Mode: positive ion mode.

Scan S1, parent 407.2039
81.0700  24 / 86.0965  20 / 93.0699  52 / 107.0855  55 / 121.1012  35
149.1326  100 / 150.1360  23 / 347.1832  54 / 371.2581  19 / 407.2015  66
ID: Neutral losses: C2H4O2 to 347.1832. Low-mass fragments fit 149.1326 C11H17+, 121.1012 C9H13+, 107.0855 C8H11+, 93.0699 C7H9+, 86.0965 C5H12N+, 81.0700 C6H9+. RT = 5.6 min

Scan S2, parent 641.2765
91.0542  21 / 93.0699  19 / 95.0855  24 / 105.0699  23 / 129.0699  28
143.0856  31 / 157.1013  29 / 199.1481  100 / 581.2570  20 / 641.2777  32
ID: Neutral losses: C2H4O2 to 581.2570. Low-mass fragments fit 157.1013 C12H13+, 143.0856 C11H11+, 129.0699 C10H9+, 105.0699 C8H9+, 95.0855 C7H11+, 93.0699 C7H9+, 91.0542 C7H7+. Ranked ion formulas (unconfirmed): C26H45N2O16+ (score 0.32, explains 100%); C31H45O14+ (score 0.16, explains 96%). RT = 5.6 min

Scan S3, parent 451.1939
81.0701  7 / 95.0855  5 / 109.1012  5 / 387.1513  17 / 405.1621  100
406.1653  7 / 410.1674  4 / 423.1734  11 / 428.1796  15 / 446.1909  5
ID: Low-mass fragments fit 95.0855 C7H11+, 81.0701 C6H9+. RT = 5.6 min

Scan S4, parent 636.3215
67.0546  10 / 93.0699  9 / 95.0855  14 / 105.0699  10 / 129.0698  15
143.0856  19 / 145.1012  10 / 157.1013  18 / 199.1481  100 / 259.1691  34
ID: Ranked ion formulas (unconfirmed): C29H50NO14+ (score 0.67, explains 96%). Top candidate: [M+NH4]+ of C29H46O14. Under C29H50NO14+: fragments: 259.1691 C17H23O2+, 199.1481 C15H19+, 157.1013 C12H13+, 145.1012 C11H13+, 143.0856 C11H11+, 129.0698 C10H9+, 105.0699 C8H9+, 95.0855 C7H11+, 93.0699 C7H9+, 67.0546 C5H7+. RT = 5.6 min

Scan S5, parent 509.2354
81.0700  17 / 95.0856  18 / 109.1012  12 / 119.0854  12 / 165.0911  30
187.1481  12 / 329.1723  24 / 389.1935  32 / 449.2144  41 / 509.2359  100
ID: C24H38NaO10+; most likely C24H38O10 as [M+Na]+. No structure assigned. RT = 5.6 min.
Fragment ions: m/z 81.0700 C6H9+; m/z 95.0856 C7H11+; m/z 109.1012 C8H13+; m/z 119.0854 C9H11+; m/z 165.0911 C10H13O2+; m/z 187.1481 C14H19+; m/z 329.1723 C18H26NaO4+; m/z 389.1935 C20H30NaO6+; m/z 449.2144 C22H34NaO8+ loss of C2H4O2; m/z 509.2359 C24H38NaO10+ (precursor)

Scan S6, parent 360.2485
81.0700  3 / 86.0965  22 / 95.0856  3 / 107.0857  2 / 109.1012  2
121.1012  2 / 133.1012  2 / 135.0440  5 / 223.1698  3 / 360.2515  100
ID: Tentatively the lipid NAE 18:3;O (C20H35NO3, [M+Na]+). This ion alone may not settle the call. RT = 5.6 min.
Fragment ions: m/z 81.0700 C6H9+; m/z 86.0965 C5H12N+; m/z 95.0856 C7H11+; m/z 107.0857 C8H11+; m/z 109.1012 C8H13+; m/z 121.1012 C9H13+; m/z 133.1012 C10H13+; m/z 135.0440 C8H7O2+; m/z 223.1698 C14H23O2+; m/z 360.2515 C20H35NNaO3+ (precursor)

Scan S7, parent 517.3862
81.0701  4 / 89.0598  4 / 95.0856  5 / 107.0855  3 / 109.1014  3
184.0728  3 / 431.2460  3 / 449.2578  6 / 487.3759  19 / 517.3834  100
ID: Neutral losses: CH2O to 487.3759. Low-mass fragments fit 109.1014 C8H13+, 107.0855 C8H11+, 95.0856 C7H11+, 89.0598 C4H9O2+, 81.0701 C6H9+. RT = 5.7 min

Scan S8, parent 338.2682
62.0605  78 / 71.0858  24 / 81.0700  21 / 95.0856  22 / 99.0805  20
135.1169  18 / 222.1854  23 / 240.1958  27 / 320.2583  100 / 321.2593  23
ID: Likely the lipid NAE 18:3;O (C20H35NO3, [M+H]+). RT = 5.7 min.
Fragment ions: m/z 62.0605 C2H8NO+; m/z 71.0858 C5H11+; m/z 81.0700 C6H9+; m/z 95.0856 C7H11+; m/z 99.0805 C6H11O+; m/z 135.1169 C10H15+; m/z 222.1854 C14H24NO+; m/z 240.1958 C14H26NO2+ loss of C6H10O; m/z 320.2583 C20H34NO2+ loss of H2O

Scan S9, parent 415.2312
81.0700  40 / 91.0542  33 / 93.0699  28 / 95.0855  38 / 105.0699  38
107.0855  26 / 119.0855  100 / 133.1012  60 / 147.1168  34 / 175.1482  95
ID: C21H35O8+; most likely C21H34O8 as [M+H]+. No structure assigned. RT = 5.7 min.
Ranked candidates for C21H34O8 [M+H]+: CC(=O)OC(C)C=CC1=C(C)CC(OC2OC(CO)C(O)C(O)C2O)CC1(C)C (in silico): 0.11; something else: 0.89
Fragment ions: m/z 81.0700 C6H9+; m/z 91.0542 C7H7+; m/z 93.0699 C7H9+; m/z 95.0855 C7H11+; m/z 105.0699 C8H9+; m/z 107.0855 C8H11+; m/z 119.0855 C9H11+; m/z 133.1012 C10H13+; m/z 147.1168 C11H15+; m/z 175.1482 C13H19+

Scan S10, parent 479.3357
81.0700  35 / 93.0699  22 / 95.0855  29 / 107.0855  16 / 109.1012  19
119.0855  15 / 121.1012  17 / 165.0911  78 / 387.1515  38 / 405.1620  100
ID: C28H47O6+; most likely C28H46O6 as [M+H]+. No structure assigned. RT = 5.7 min.
Fragment ions: m/z 81.0700 C6H9+; m/z 93.0699 C7H9+; m/z 95.0855 C7H11+; m/z 107.0855 C8H11+; m/z 109.1012 C8H13+; m/z 119.0855 C9H11+; m/z 121.1012 C9H13+; m/z 165.0911 C10H13O2+

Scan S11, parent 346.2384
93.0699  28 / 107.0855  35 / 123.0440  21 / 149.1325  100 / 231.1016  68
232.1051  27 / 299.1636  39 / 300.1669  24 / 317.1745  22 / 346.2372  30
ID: Best ion formula, uncertain: C21H32NO3+. A better scan would help confirm this. RT = 5.7 min.
Fragment ions: m/z 93.0699 C7H9+; m/z 107.0855 C8H11+; m/z 123.0440 C7H7O2+; m/z 149.1325 C11H17+; m/z 231.1016 C14H15O3+; m/z 346.2372 C21H32NO3+ (precursor)

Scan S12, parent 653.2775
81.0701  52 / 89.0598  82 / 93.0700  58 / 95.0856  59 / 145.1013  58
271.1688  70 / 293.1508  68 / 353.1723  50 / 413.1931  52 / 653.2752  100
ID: Low-mass fragments fit 145.1013 C11H13+, 95.0856 C7H11+, 93.0700 C7H9+, 89.0598 C4H9O2+, 81.0701 C6H9+. Ranked ion formulas (unconfirmed): C25H50O17P+ (score 0.20, explains 100%); C27H45N2O16+ (score 0.11, explains 100%); C30H46NaO14+ (score 0.08, explains 100%). RT = 5.7 min

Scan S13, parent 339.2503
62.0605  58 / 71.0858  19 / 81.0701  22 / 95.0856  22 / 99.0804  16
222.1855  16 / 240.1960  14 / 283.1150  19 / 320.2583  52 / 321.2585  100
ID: Low-mass fragments fit 99.0804 C6H11O+, 95.0856 C7H11+, 81.0701 C6H9+, 71.0858 C5H11+, 62.0605 C2H8NO+. RT = 5.7 min

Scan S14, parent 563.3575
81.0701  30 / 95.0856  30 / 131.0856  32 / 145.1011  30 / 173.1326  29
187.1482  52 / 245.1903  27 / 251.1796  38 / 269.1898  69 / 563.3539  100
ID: Ranked ion formulas (unconfirmed): C32H51O8+ (score 0.85, explains 100%). Under C32H51O8+: fragments: 269.1898 C19H25O+, 251.1796 C19H23+, 245.1903 C17H25O+, 187.1482 C14H19+, 173.1326 C13H17+, 145.1011 C11H13+, 131.0856 C10H11+, 95.0856 C7H11+, 81.0701 C6H9+. RT = 5.7 min

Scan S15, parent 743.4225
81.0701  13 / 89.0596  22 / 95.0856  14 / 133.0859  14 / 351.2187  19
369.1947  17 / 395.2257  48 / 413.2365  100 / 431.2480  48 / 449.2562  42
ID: Low-mass fragments fit 133.0859 C6H13O3+, 95.0856 C7H11+, 89.0596 C4H9O2+, 81.0701 C6H9+. RT = 5.7 min

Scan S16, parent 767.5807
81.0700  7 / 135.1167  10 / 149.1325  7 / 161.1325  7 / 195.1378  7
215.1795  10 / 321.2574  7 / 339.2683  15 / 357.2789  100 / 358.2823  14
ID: [M+H]+ of C48H78O7; a weak lead is CC(CCC(=O)OC1CCC2(C)C(CCC3C2CC(O)C2(C)C(C(C)CCC(=O)O)CCC32)C1)C1CCC2C3CCC4CC(O)CCC4(C)C3CC(O)C12C or something close to it. Likely class: Steroids and steroid derivatives. RT = 5.7 min.
Fragment ions: m/z 81.0700 C6H9+; m/z 135.1167 C10H15+; m/z 149.1325 C11H17+; m/z 161.1325 C12H17+; m/z 195.1378 C12H19O2+; m/z 215.1795 C16H23+; m/z 321.2574 C24H33+; m/z 339.2683 C24H35O+; m/z 357.2789 C24H37O2+

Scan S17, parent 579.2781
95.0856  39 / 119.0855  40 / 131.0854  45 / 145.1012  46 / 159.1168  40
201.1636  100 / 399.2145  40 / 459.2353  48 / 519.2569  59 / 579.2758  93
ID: Best ion formula, uncertain: C28H44NaO11+. RT = 5.8 min.
Fragment ions: m/z 95.0856 C7H11+; m/z 119.0855 C9H11+; m/z 131.0854 C10H11+; m/z 145.1012 C11H13+; m/z 159.1168 C12H15+; m/z 201.1636 C15H21+; m/z 399.2145 C22H32NaO5+; m/z 519.2569 C26H40NaO9+ loss of C2H4O2; m/z 579.2758 C28H44NaO11+ (precursor)

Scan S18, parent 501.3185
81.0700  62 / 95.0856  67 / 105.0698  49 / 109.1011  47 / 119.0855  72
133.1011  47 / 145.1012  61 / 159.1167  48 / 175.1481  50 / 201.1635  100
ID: Ranked ion formulas (unconfirmed): C30H45O6+ (score 0.72, explains 95%); C28H46NaO6+ (score 0.12, explains 95%); C25H45N2O8+ (score 0.11, explains 100%). Under C30H45O6+: fragment formulas: 201.1635 C15H21+, 175.1481 C13H19+, 159.1167 C12H15+, 145.1012 C11H13+, 133.1011 C10H13+, 119.0855 C9H11+, 109.1011 C8H13+, 105.0698 C8H9+, 95.0856 C7H11+, 81.0700 C6H9+. RT = 5.8 min

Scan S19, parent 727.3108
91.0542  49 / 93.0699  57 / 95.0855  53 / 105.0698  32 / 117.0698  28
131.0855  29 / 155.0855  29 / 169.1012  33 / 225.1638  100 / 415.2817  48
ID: Ranked ion formulas (unconfirmed): C30H51N2O18+ (score 0.58, explains 100%); C42H47O11+ (score 0.38, explains 94%). Under C30H51N2O18+: assigned ions: 415.2817 C21H39N2O6+, 225.1638 C17H21+, 169.1012 C13H13+, 155.0855 C12H11+, 131.0855 C10H11+, 117.0698 C9H9+, 105.0698 C8H9+, 95.0855 C7H11+, 93.0699 C7H9+, 91.0542 C7H7+. RT = 5.8 min

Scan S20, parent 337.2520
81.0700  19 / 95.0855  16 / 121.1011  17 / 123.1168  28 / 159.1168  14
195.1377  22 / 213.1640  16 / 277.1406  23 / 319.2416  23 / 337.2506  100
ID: Neutral losses: H2O to 319.2416. Low-mass fragments fit 159.1168 C12H15+, 123.1168 C9H15+, 121.1011 C9H13+, 95.0855 C7H11+, 81.0700 C6H9+. RT = 5.8 min

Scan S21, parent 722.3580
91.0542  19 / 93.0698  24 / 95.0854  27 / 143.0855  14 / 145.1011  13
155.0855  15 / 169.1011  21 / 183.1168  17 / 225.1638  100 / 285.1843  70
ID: Ranked ion formulas (unconfirmed): C33H56NO16+ (score 0.80, explains 100%). Top candidate: [M+NH4]+ of C33H52O16. Under C33H56NO16+: fragment formulas: 285.1843 C19H25O2+, 225.1638 C17H21+, 183.1168 C14H15+, 169.1011 C13H13+, 155.0855 C12H11+, 145.1011 C11H13+, 143.0855 C11H11+, 95.0854 C7H11+, 93.0698 C7H9+, 91.0542 C7H7+. RT = 5.8 min

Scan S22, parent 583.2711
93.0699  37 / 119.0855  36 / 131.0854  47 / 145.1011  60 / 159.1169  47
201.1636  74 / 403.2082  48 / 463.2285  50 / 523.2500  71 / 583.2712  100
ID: C27H44NaO12+; most likely C27H44O12 as [M+Na]+. No structure assigned. This ion alone may not settle the call. RT = 5.8 min.
Fragment ions: m/z 93.0699 C7H9+; m/z 119.0855 C9H11+; m/z 131.0854 C10H11+; m/z 145.1011 C11H13+; m/z 159.1169 C12H15+; m/z 201.1636 C15H21+; m/z 403.2082 C21H32NaO6+; m/z 463.2285 C23H36NaO8+; m/z 523.2500 C25H40NaO10+ loss of C2H4O2; m/z 583.2712 C27H44NaO12+ (precursor)

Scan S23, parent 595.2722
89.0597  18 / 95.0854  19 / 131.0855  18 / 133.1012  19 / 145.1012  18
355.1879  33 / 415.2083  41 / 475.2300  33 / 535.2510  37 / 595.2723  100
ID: Neutral losses: C2H4O2 to 535.2510, C6H12O6 to 415.2083. Low-mass fragments fit 145.1012 C11H13+, 133.1012 C10H13+, 131.0855 C10H11+, 95.0854 C7H11+, 89.0597 C4H9O2+. RT = 5.8 min

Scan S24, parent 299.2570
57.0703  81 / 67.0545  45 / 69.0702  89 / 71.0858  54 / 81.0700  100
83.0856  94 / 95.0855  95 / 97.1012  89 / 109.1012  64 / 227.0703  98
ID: C18H35O3+; most likely C18H34O3 as [M+H]+. No structure assigned. Likely class: Fatty Acyls. RT = 5.8 min.
Ranked candidates for C18H34O3 [M+H]+: 9-Oxooctadecanoic acid, CCCCCCCCCC(=O)CCCCCCCC(=O)O: 0.30; 10-Oxooctadecanoic acid, CCCCCCCCC(=O)CCCCCCCCC(=O)O: 0.05; FA 18:1+1O, CCCCCCCCC1OC1CCCCCCCC(=O)O: 0.04; something else: 0.61
Fragment ions: m/z 57.0703 C4H9+; m/z 67.0545 C5H7+; m/z 69.0702 C5H9+; m/z 71.0858 C5H11+; m/z 81.0700 C6H9+; m/z 83.0856 C6H11+; m/z 95.0855 C7H11+; m/z 97.1012 C7H13+; m/z 109.1012 C8H13+

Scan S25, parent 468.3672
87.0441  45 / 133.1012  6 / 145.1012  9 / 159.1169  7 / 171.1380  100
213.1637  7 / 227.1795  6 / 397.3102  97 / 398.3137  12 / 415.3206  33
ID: Likely trihydroxycholestanoic acid, CC(CCCC(C)C1CCC2C3C(O)CC4CC(O)CCC4(C)C3CC(O)C12C)C(=O)O or a close isomer (C27H46O5, [M+NH4]+). Likely class: Steroids and steroid derivatives. RT = 5.8 min.
Ranked candidates for C27H46O5 [M+NH4]+: trihydroxycholestanoic acid, CC(CCCC(C)C1CCC2C3C(O)CC4CC(O)CCC4(C)C3CC(O)C12C)C(=O)O: 0.11; CCCC1C(O)C2C(CC(O)C3(C)C(C(C)CCC(=O)O)CCC23)C2(C)CCC(O)CC12: 0.04; CCC1C(O)C2C(CC(O)C3(C)C(C(C)CC(C)C(=O)O)CCC23)C2(C)CCC(O)CC12: 0.03; something else: 0.82
Fragment ions: m/z 87.0441 C4H7O2+; m/z 133.1012 C10H13+; m/z 145.1012 C11H13+; m/z 159.1169 C12H15+; m/z 171.1380 C10H19O2+; m/z 213.1637 C16H21+; m/z 227.1795 C17H23+; m/z 397.3102 C27H41O2+ loss of H9NO3; m/z 415.3206 C27H43O3+ loss of 2 H2O + NH3

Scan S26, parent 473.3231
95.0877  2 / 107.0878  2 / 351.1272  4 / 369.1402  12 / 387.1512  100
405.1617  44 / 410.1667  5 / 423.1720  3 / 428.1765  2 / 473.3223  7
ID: Ion formula C27H46NaO5+; adduct and structure open. This ion alone may not settle the call. Some main peaks are unassigned, so the spectrum may be mixed. RT = 5.8 min

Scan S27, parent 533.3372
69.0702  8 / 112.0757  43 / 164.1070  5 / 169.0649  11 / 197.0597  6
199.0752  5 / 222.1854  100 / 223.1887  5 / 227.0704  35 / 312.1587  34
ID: Low-mass fragments fit 112.0757 C6H10NO+, 69.0702 C5H9+. Ranked ion formulas (unconfirmed): C33H45N2O4+ (score 0.36, explains 91%). RT = 5.9 min

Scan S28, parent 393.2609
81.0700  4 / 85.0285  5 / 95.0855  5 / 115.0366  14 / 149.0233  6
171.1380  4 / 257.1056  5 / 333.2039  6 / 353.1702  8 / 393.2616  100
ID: Low-mass fragments fit 171.1380 C10H19O2+, 95.0855 C7H11+, 85.0285 C4H5O2+, 81.0700 C6H9+. RT = 5.9 min

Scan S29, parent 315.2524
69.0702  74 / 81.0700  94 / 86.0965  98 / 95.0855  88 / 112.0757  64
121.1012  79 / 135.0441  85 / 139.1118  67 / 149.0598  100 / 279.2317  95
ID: Neutral losses: 2 H2O to 279.2317. Low-mass fragments fit 139.1118 C9H15O+, 112.0757 C6H10NO+, 95.0855 C7H11+, 86.0965 C5H12N+, 81.0700 C6H9+, 69.0702 C5H9+. RT = 5.9 min

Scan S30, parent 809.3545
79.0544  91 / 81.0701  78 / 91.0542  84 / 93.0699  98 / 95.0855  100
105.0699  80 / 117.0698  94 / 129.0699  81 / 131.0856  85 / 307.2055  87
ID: Low-mass fragments fit 131.0856 C10H11+, 129.0699 C10H9+, 117.0698 C9H9+, 105.0699 C8H9+, 95.0855 C7H11+, 93.0699 C7H9+, 91.0542 C7H7+, 81.0701 C6H9+, 79.0544 C6H7+. RT = 5.9 min

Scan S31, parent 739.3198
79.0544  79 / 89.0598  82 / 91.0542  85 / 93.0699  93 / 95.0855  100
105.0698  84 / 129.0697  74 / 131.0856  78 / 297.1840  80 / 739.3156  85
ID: Low-mass fragments fit 131.0856 C10H11+, 129.0697 C10H9+, 105.0698 C8H9+, 95.0855 C7H11+, 93.0699 C7H9+, 91.0542 C7H7+, 89.0598 C4H9O2+, 79.0544 C6H7+. RT = 5.9 min

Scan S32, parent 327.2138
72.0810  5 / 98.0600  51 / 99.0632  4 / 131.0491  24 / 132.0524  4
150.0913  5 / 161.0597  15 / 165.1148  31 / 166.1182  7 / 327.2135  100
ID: Ion formula C16H32NaO5+; adduct and structure open. This ion alone may not settle the call. RT = 5.9 min

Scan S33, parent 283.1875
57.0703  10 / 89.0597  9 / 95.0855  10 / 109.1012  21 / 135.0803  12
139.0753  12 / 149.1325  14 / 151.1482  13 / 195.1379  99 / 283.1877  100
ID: C14H28NaO4+; most likely C14H28O4 as [M+Na]+. No structure assigned. A better scan would help confirm this. RT = 5.9 min.
Fragment ions: m/z 57.0703 C4H9+; m/z 95.0855 C7H11+; m/z 109.1012 C8H13+; m/z 135.0803 C9H11O+; m/z 139.0753 C8H11O2+; m/z 149.1325 C11H17+; m/z 151.1482 C11H19+; m/z 195.1379 C12H19O2+ loss of C2H9NaO2; m/z 283.1877 C14H28NaO4+ (precursor)

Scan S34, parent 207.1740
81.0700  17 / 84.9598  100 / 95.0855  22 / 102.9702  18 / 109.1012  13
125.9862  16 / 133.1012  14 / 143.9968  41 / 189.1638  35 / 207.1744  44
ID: Ion formula C14H23O+; adduct and structure open. Some main peaks are unassigned, so the spectrum may be mixed. RT = 5.9 min

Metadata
Organism or sample type: Homo sapiens
Mass spectrometer: Q Exactive
Study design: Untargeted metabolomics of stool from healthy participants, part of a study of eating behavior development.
Clinical group: healthy
Material: stool
Extract: ethanol-water (9:1)
Method: C18 RP-UHPLC, Q Exactive, positive mode
Title: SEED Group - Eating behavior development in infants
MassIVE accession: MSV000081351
